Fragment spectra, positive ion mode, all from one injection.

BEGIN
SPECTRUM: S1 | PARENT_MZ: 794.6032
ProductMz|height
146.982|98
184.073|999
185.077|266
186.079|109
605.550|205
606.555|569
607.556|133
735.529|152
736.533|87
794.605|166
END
Precursor loses C3H9N to 735.529. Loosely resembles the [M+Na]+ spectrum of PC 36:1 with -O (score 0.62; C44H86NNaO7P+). RT = 8.9 min

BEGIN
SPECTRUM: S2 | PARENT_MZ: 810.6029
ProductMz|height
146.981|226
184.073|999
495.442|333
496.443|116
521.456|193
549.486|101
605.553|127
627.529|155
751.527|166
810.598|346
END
Likely the lipid PC 38:4 (C46H84NO8P, [M+H]+). (p = 0.74). RT = 10.7 min.
Assigned peaks: 810.598 C46H85NO8P+ (precursor) | 751.527 C43H76O8P+ | 549.486 C35H65O4+ | 521.456 C33H61O4+ | 495.442 C31H59O4+

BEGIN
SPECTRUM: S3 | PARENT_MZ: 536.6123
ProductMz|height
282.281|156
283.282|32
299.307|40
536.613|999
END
Best ion formula, uncertain: C37H78N+. RT = 10.7 min

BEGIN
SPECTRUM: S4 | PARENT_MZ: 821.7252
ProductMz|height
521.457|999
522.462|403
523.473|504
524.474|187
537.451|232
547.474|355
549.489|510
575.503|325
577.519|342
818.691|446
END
Best ion formula, uncertain: C51H97O7+. RT = 10.8 min.
Assigned peaks: 577.519 C37H69O4+ | 575.503 C37H67O4+ | 549.489 C35H65O4+ | 547.474 C35H63O4+ | 537.451 C33H61O5+ | 523.473 C33H63O4+ | 521.457 C33H61O4+

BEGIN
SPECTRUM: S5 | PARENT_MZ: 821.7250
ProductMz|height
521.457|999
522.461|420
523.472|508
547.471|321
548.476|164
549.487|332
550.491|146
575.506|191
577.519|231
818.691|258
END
Best ion formula, uncertain: C51H97O7+. RT = 10.9 min.
Assigned peaks: 577.519 C37H69O4+ | 575.506 C37H67O4+ | 549.487 C35H65O4+ | 547.471 C35H63O4+ | 523.472 C33H63O4+ | 521.457 C33H61O4+

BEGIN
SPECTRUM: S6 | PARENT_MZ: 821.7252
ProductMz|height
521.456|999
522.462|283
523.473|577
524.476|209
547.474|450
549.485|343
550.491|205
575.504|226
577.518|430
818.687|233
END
Best ion formula, uncertain: C51H97O7+. RT = 10.9 min.
Assigned peaks: 577.518 C37H69O4+ | 575.504 C37H67O4+ | 549.485 C35H65O4+ | 547.474 C35H63O4+ | 523.473 C33H63O4+ | 521.456 C33H61O4+

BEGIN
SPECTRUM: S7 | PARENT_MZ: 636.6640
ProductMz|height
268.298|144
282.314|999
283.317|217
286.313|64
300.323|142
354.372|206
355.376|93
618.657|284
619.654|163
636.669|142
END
Best ion formula, uncertain: C42H86NO2+. (p = 0.73). RT = 11.0 min.
Assigned peaks: 636.669 C42H86NO2+ (precursor) | 618.657 C42H84NO+ | 354.372 C23H48NO+ | 282.314 C19H40N+

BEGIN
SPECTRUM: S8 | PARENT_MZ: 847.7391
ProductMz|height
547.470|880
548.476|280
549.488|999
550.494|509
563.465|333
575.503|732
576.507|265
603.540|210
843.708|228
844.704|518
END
Best ion formula, uncertain: C53H99O7+. RT = 11.0 min.
Assigned peaks: 575.503 C37H67O4+ | 563.465 C35H63O5+ | 549.488 C35H65O4+ | 547.470 C35H63O4+

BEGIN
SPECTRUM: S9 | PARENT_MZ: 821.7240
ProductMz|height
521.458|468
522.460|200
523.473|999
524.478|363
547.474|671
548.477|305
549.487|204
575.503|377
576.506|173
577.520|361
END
Best ion formula, uncertain: C51H97O7+. RT = 11.1 min.
Assigned peaks: 577.520 C37H69O4+ | 575.503 C37H67O4+ | 549.487 C35H65O4+ | 547.474 C35H63O4+ | 523.473 C33H63O4+ | 521.458 C33H61O4+

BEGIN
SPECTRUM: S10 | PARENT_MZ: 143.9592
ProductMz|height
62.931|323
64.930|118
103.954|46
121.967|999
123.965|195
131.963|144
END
Reads as inorganic or metal-containing ion. (p = 0.80). RT = 12.9 min

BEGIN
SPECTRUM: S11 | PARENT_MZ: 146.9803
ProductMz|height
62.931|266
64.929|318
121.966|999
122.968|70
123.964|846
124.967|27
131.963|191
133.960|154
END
Reads as inorganic or metal-containing ion. (p = 0.80). RT = 13.1 min

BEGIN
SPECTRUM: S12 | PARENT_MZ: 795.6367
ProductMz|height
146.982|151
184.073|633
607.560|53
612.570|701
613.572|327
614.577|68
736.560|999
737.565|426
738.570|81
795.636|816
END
Ion C44H89N2NaO6P+, likely [M+Na]+ of C44H89N2O6P; structure open. (p = 0.89). RT = 13.2 min.
Assigned peaks: 795.636 C44H89N2NaO6P+ (precursor) | 736.560 C41H80NNaO6P+ | 146.982 C2H5NaO4P+

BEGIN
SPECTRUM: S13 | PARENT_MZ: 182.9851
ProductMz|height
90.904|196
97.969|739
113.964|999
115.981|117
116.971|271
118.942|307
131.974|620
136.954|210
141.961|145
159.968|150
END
Reads as inorganic or metal-containing ion. (p = 0.80). RT = 13.5 min

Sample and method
Acquired on: maXis
Method: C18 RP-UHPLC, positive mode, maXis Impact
Run type: blank
Title: GFOP - Food - Plate8 normalLQ
Keywords: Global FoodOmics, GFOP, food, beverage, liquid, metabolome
